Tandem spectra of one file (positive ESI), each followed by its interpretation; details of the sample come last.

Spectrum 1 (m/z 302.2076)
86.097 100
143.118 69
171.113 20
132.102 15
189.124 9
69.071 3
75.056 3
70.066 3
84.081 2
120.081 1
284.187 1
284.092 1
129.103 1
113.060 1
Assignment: [M+H]+ of C14H27N3O4; a weak lead is Gly-Leu-Ile, CCC(C)C(NC(=O)C(CC(C)C)NC(=O)CN)C(=O)O or something close to it. Confidence 0.50. Retention time: 149 s.
Peaks: 86.097 = C5H12N+; 132.102 = C6H14NO2+ (C8H14N2O2 lost); 143.118 = C7H15N2O+ (C7H13NO3 lost); 171.113 = C8H15N2O2+ (C6H13NO2 lost); 189.124 = C8H17N2O3+ (C6H11NO lost)
Ranked candidates for C14H27N3O4 [M+H]+: Gly-Ile-Ile, CCC(C)C(NC(=O)C(NC(=O)CN)C(C)CC)C(=O)O 0.17; Gly-Leu-Ile, CCC(C)C(NC(=O)C(CC(C)C)NC(=O)CN)C(=O)O 0.05; Gly-Ile-Leu, CCC(C)C(NC(=O)CN)C(=O)NC(CC(C)C)C(=O)O 0.04; none of these 0.74

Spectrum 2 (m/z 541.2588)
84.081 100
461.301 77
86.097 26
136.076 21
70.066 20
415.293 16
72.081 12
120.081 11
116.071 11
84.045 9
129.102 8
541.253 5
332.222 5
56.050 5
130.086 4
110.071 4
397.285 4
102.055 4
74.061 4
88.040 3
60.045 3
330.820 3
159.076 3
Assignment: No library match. Formula: undetermined. Low-mass fragments fit 136.076 C8H10NO+, 129.102 C6H13N2O+, 120.081 C8H10N+, 116.071 C5H10NO2+, 86.097 C5H12N+, 84.081 C5H10N+, 84.045 C4H6NO+, 72.081 C4H10N+, 70.066 C4H8N+. Retention time: 154 s.

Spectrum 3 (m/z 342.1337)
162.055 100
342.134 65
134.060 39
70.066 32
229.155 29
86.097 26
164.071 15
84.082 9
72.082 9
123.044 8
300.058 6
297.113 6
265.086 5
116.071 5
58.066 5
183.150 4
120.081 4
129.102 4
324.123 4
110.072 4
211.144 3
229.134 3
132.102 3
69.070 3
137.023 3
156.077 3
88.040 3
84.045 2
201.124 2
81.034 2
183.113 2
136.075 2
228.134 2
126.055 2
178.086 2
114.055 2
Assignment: Ion C19H20NO5+, likely [M+H]+ of C19H19NO5; structure open. Confidence 0.76. Retention time: 151 s.
Peaks: 58.066 = C3H8N+; 70.066 = C4H8N+; 72.082 = C4H10N+; 84.082 = C5H10N+; 86.097 = C5H12N+; 116.071 = C5H10NO2+; 120.081 = C8H10N+; 123.044 = C7H7O2+; 134.060 = C8H8NO+; 162.055 = C9H8NO2+ (C10H12O3 lost); 164.071 = C9H10NO2+ (C10H10O3 lost); 265.086 = C17H13O3+ (C2H7NO2 lost); 297.113 = C18H17O4+ (CH3NO lost); 342.134 = C19H20NO5+ (precursor)

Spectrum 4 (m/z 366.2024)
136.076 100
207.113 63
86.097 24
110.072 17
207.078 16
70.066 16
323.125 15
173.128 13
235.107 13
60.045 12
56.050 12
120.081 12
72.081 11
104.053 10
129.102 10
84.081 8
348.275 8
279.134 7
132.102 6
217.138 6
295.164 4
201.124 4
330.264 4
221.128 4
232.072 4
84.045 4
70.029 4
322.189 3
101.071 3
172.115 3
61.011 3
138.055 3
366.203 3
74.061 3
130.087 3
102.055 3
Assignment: [M+H]+ of C18H27N3O5; a weak lead is Ala-Tyr-Ile, CCC(C)C(NC(=O)C(Cc1ccc(O)cc1)NC(=O)C(C)N)C(=O)O or something close to it. Confidence 0.52. Retention time: 139 s.
Peaks: 56.050 = C3H6N+; 60.045 = C2H6NO+; 70.066 = C4H8N+; 72.081 = C4H10N+; 84.081 = C5H10N+; 86.097 = C5H12N+; 110.072 = C5H8N3+; 120.081 = C8H10N+; 129.102 = C6H13N2O+; 132.102 = C6H14NO2+; 136.076 = C8H10NO+; 173.128 = C8H17N2O2+ (C10H11NO3 lost); 201.124 = C9H17N2O3+ (C9H11NO2 lost); 207.078 = C10H11N2O3+ (C8H17NO2 lost); 207.113 = C11H15N2O2+ (C7H13NO3 lost); 235.107 = C12H15N2O3+ (C6H13NO2 lost); 279.134 = C14H19N2O4+ (C4H9NO lost); 366.203 = C18H28N3O5+ (precursor)

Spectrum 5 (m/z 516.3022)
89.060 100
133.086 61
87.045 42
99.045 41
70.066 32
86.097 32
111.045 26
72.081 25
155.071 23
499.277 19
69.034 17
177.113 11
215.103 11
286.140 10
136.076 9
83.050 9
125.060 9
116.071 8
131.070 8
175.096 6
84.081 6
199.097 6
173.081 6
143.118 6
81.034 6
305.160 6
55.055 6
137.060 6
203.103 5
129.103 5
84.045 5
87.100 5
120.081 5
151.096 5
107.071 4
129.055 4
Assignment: Tentative composition C22H46NO12+. Confidence 0.69. Retention time: 153 s.
Peaks: 55.055 = C4H7+; 69.034 = C4H5O+; 81.034 = C5H5O+; 83.050 = C5H7O+; 87.045 = C4H7O2+; 89.060 = C4H9O2+; 99.045 = C5H7O2+; 107.071 = C4H11O3+; 111.045 = C6H7O2+; 125.060 = C7H9O2+; 129.055 = C6H9O3+; 131.070 = C6H11O3+; 133.086 = C6H13O3+; 137.060 = C8H9O2+; 151.096 = C6H15O4+; 155.071 = C8H11O3+; 173.081 = C8H13O4+; 175.096 = C8H15O4+; 177.113 = C8H17O4+; 199.097 = C10H15O4+; 499.277 = C22H43O12+ (NH3 lost)

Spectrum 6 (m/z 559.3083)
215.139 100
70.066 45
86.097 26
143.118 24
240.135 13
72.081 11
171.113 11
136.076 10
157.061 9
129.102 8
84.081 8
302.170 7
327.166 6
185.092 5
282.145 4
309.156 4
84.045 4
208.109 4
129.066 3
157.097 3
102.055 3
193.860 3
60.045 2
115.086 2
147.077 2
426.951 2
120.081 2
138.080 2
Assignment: Ion C24H43N6O9+, likely [M+H]+ of C24H42N6O9; structure open. A better scan would help confirm this. Confidence 0.72. Retention time: 143 s.
Peaks: 70.066 = C4H8N+; 72.081 = C4H10N+; 84.045 = C4H6NO+; 84.081 = C5H10N+; 86.097 = C5H12N+; 129.102 = C6H13N2O+; 136.076 = C8H10NO+; 143.118 = C7H15N2O+; 157.061 = C6H9N2O3+; 171.113 = C8H15N2O2+; 185.092 = C8H13N2O3+; 215.139 = C10H19N2O3+; 240.135 = C11H18N3O3+; 282.145 = C13H20N3O4+; 309.156 = C14H21N4O4+

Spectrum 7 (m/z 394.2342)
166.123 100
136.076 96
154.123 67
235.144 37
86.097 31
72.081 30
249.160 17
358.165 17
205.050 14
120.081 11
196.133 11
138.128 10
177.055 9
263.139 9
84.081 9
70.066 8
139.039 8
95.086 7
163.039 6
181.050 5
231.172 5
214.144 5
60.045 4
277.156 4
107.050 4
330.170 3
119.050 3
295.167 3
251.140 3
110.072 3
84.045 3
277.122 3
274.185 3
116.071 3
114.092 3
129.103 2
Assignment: Tentative composition C20H32N3O5+. Confidence 0.60. Retention time: 153 s.
Peaks: 60.045 = C2H6NO+; 70.066 = C4H8N+; 72.081 = C4H10N+; 84.081 = C5H10N+; 86.097 = C5H12N+; 95.086 = C7H11+; 120.081 = C8H10N+; 136.076 = C8H10NO+; 138.128 = C9H16N+; 139.039 = C7H7O3+; 154.123 = C9H16NO+; 163.039 = C9H7O3+; 166.123 = C10H16NO+; 177.055 = C10H9O3+; 181.050 = C9H9O4+; 196.133 = C11H18NO2+ (C9H14N2O3 lost); 205.050 = C11H9O4+ (C9H23N3O lost); 214.144 = C11H20NO3+ (C9H12N2O2 lost); 231.172 = C11H23N2O3+ (C9H9NO2 lost); 235.144 = C13H19N2O2+ (C7H13NO3 lost); 249.160 = C14H21N2O2+ (C6H11NO3 lost); 263.139 = C14H19N2O3+ (C6H13NO2 lost)
Ranked candidates for C20H31N3O5 [M+H]+: Val-Tyr-Ile, CCC(C)C(NC(=O)C(Cc1ccc(O)cc1)NC(=O)C(N)C(C)C)C(=O)O 0.07; Tyr-Leu-Val, CC(C)CC(NC(=O)C(N)Cc1ccc(O)cc1)C(=O)NC(C(=O)O)C(C)C 0.06; Tyr-Val-Leu, CC(C)CC(NC(=O)C(NC(=O)C(N)Cc1ccc(O)cc1)C(C)C)C(=O)O 0.05; Tyr-Ile-Val, CCC(C)C(NC(=O)C(N)Cc1ccc(O)cc1)C(=O)NC(C(=O)O)C(C)C 0.03; none of these 0.79

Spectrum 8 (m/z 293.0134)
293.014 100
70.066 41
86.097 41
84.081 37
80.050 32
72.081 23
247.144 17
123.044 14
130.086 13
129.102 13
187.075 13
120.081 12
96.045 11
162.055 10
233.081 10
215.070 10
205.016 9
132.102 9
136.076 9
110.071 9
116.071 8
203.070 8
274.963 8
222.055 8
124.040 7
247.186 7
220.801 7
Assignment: Composition C9H10N4NaO2S2+; not identified further. Another ion of the same compound would help confirm this. Retention time: 141 s.

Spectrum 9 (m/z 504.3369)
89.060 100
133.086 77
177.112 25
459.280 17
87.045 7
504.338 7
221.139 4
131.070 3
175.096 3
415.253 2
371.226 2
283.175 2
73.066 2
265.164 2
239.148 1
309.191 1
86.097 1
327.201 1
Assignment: [M+NH4]+ of C22H46O11; best candidate, uncertain: CCOCCOCCOCCOCCOCCOCCOCCOCCOCCOCCO. Likely class: Organooxygen compounds. Confidence 0.64. Retention time: 154 s.
Peaks: 87.045 = C4H7O2+; 89.060 = C4H9O2+; 133.086 = C6H13O3+; 177.112 = C8H17O4+; 221.139 = C10H21O5+; 459.280 = C20H43O11+ (C2H7N lost); 504.338 = C22H50NO11+ (precursor)
Ranked candidates for C22H46O11 [M+NH4]+: CCOCCOCCOCCOCCOCCOCCOCCOCCOCCOCCO 0.64; OCCOCCOCCOCCOCCCCOCCOCCOCCOCCOCCO 0.03; none of these 0.33

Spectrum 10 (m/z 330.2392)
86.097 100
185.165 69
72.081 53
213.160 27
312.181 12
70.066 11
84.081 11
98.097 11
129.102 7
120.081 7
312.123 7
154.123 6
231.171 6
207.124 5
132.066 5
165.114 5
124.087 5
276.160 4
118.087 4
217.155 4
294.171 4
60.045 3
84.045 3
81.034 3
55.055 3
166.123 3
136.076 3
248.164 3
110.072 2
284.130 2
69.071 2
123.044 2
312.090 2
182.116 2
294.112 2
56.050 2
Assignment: Ion C16H32N3O4+, likely [M+H]+ of C16H31N3O4; structure open. Confidence 0.97. Retention time: 138 s.
Peaks: 70.066 = C4H8N+; 72.081 = C4H10N+; 84.081 = C5H10N+; 86.097 = C5H12N+; 98.097 = C6H12N+; 118.087 = C5H12NO2+; 120.081 = C8H10N+; 124.087 = C6H10N3+; 129.102 = C6H13N2O+; 132.066 = C5H10NO3+ (C11H22N2O lost); 154.123 = C9H16NO+ (C7H16N2O3 lost); 185.165 = C10H21N2O+ (C6H11NO3 lost); 213.160 = C11H21N2O2+ (C5H11NO2 lost); 217.155 = C10H21N2O3+ (C6H11NO lost); 231.171 = C11H23N2O3+ (C5H9NO lost)
Ranked candidates for C16H31N3O4 [M+H]+: Leu-Val-Val, CC(C)CC(N)C(=O)NC(C(=O)NC(C(=O)O)C(C)C)C(C)C 0.11; Ile-Val-Val, CCC(C)C(N)C(=O)NC(C(=O)NC(C(=O)O)C(C)C)C(C)C 0.05; Val-Ile-Val, CCC(C)C(NC(=O)C(N)C(C)C)C(=O)NC(C(=O)O)C(C)C 0.05; Val-Leu-Val, CC(C)CC(NC(=O)C(N)C(C)C)C(=O)NC(C(=O)O)C(C)C 0.03; none of these 0.76

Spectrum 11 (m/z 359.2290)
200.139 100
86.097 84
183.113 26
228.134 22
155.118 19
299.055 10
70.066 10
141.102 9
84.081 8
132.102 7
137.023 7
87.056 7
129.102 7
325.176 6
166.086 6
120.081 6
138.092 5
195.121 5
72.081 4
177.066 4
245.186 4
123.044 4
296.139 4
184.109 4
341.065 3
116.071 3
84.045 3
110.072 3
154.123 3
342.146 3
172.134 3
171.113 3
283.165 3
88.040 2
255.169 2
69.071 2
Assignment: [M+H]+ of C16H30N4O5; a weak lead is Asn-Ile-Leu, CCC(C)C(NC(=O)C(N)CC(N)=O)C(=O)NC(CC(C)C)C(=O)O or something close to it. Likely class: Polypeptides. Confidence 0.51. Retention time: 152 s.
Peaks: 70.066 = C4H8N+; 72.081 = C4H10N+; 84.081 = C5H10N+; 86.097 = C5H12N+; 87.056 = C3H7N2O+; 120.081 = C8H10N+; 129.102 = C6H13N2O+; 132.102 = C6H14NO2+; 137.023 = C7H5O3+; 138.092 = C8H12NO+; 141.102 = C7H13N2O+; 155.118 = C8H15N2O+; 166.086 = C9H12NO2+ (C7H19N3O3 lost); 183.113 = C9H15N2O2+ (C7H16N2O3 lost); 200.139 = C9H18N3O2+ (C7H13NO3 lost); 228.134 = C10H18N3O3+ (C6H13NO2 lost)

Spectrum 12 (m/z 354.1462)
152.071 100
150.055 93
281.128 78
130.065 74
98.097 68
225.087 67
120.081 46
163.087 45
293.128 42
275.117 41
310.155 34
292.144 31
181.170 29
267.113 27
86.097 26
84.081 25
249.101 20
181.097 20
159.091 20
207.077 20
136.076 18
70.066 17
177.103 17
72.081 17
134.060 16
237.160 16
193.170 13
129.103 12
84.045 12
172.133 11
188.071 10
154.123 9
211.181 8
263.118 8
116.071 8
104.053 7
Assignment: Ion C19H20N3O4+, likely [M+H]+ of C19H19N3O4; structure open. Confidence 0.84. Retention time: 143 s.
Peaks: 70.066 = C4H8N+; 72.081 = C4H10N+; 84.045 = C4H6NO+; 84.081 = C5H10N+; 86.097 = C5H12N+; 98.097 = C6H12N+; 116.071 = C5H10NO2+; 120.081 = C8H10N+; 129.103 = C6H13N2O+; 130.065 = C9H8N+; 134.060 = C8H8NO+; 136.076 = C8H10NO+; 150.055 = C8H8NO2+; 152.071 = C8H10NO2+; 159.091 = C10H11N2+ (C9H9NO4 lost); 163.087 = C9H11N2O+ (C10H9NO3 lost); 177.103 = C10H13N2O+ (C9H7NO3 lost); 181.097 = C9H13N2O2+ (C10H7NO2 lost); 188.071 = C11H10NO2+ (C8H10N2O2 lost); 207.077 = C10H11N2O3+ (C9H9NO lost); 225.087 = C10H13N2O4+ (C9H7N lost); 263.118 = C17H15N2O+ (C2H5NO3 lost); 267.113 = C16H15N2O2+ (C3H5NO2 lost); 281.128 = C17H17N2O2+ (C2H3NO2 lost); 292.144 = C18H18N3O+ (CH2O3 lost); 293.128 = C18H17N2O2+ (CH3NO2 lost); 310.155 = C18H20N3O2+ (CO2 lost)
Ranked candidates for C19H19N3O4 [M+H]+: Cc1ncc(CO)c(C2NC(C(=O)O)Cc3c2[nH]c2ccccc32)c1O 0.46; Cc1ncc(CO)c(C=NC(Cc2c[nH]c3ccccc23)C(=O)O)c1O 0.09; O=C(O)C1=CC(=CC=NC(Cc2c[nH]c3ccccc23)C(=O)O)CCN1 0.03; none of these 0.42

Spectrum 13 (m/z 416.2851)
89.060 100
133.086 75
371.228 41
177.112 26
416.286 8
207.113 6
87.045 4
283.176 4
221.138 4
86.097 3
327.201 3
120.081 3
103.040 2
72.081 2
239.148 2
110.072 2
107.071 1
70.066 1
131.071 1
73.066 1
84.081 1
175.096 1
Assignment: Ion C18H42NO9+, likely [M+NH4]+ of C18H38O9; structure open. Likely class: Organooxygen compounds. Confidence 0.84. Retention time: 142 s.
Peaks: 87.045 = C4H7O2+; 89.060 = C4H9O2+; 133.086 = C6H13O3+; 177.112 = C8H17O4+; 283.176 = C12H27O7+ (C6H15NO2 lost); 371.228 = C16H35O9+ (C2H7N lost); 416.286 = C18H42NO9+ (precursor)
Ranked candidates for C18H38O9 [M+NH4]+: 3,6,9,12,15,18,21,24-octaoxahexacosan-1-ol, CCOCCOCCOCCOCCOCCOCCOCCOCCO 0.41; none of these 0.59

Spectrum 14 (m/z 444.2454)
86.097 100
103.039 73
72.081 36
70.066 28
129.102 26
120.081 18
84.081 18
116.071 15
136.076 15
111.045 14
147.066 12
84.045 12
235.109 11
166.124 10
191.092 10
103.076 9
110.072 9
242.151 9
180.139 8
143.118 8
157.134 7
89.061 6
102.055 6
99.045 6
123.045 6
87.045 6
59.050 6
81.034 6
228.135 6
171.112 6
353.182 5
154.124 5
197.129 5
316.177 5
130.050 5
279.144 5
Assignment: Tentative composition C18H38NO11+. Likely class: Carboxylic acids and derivatives. Confidence 0.83. Retention time: 145 s.
Peaks: 59.050 = C3H7O+; 81.034 = C5H5O+; 87.045 = C4H7O2+; 89.061 = C4H9O2+; 99.045 = C5H7O2+; 103.039 = C4H7O3+; 103.076 = C5H11O2+; 111.045 = C6H7O2+; 123.045 = C7H7O2+; 147.066 = C6H11O4+; 154.124 = C9H16NO+; 166.124 = C10H16NO+; 180.139 = C11H18NO+; 191.092 = C8H15O5+; 279.144 = C12H23O7+ (C6H15NO4 lost); 316.177 = C15H26NO6+ (C3H12O5 lost); 353.182 = C15H29O9+ (C3H9NO2 lost)

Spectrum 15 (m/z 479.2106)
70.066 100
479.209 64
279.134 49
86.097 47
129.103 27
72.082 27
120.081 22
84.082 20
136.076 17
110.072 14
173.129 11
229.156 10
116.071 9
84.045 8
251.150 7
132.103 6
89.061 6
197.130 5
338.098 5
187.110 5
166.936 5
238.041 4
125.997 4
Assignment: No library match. Formula: undetermined. Low-mass fragments fit 173.129 C8H17N2O2+, 136.076 C8H10NO+, 132.103 C6H14NO2+, 129.103 C6H13N2O+, 120.081 C8H10N+, 116.071 C5H10NO2+, 86.097 C5H12N+. Retention time: 147 s.

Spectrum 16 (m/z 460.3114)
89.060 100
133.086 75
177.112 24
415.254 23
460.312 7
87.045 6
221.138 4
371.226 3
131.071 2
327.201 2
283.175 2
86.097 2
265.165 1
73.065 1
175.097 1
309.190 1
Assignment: [M+NH4]+ of C20H42O10; best candidate, uncertain: PEG-10EO, CCOCCOCCOCCOCCOCCOCCOCCOCCOCCO. Likely class: Organooxygen compounds. Confidence 0.55. Retention time: 148 s.
Peaks: 87.045 = C4H7O2+; 89.060 = C4H9O2+; 133.086 = C6H13O3+; 177.112 = C8H17O4+; 415.254 = C18H39O10+ (C2H7N lost); 460.312 = C20H46NO10+ (precursor)
Ranked candidates for C20H42O10 [M+NH4]+: PEG-10EO, CCOCCOCCOCCOCCOCCOCCOCCOCCOCCO 0.55; none of these 0.45

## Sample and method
Organism: Homo sapiens
Instrument: Q Exactive
Study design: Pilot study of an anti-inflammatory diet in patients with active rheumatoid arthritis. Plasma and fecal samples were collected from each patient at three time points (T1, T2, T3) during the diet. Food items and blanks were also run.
Clinical group: rheumatoid arthritis
Extract: methanol-water (1:1)
Material: feces
Time: visit T1
Method: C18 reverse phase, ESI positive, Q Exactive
Treatment: anti-inflammatory diet
Study: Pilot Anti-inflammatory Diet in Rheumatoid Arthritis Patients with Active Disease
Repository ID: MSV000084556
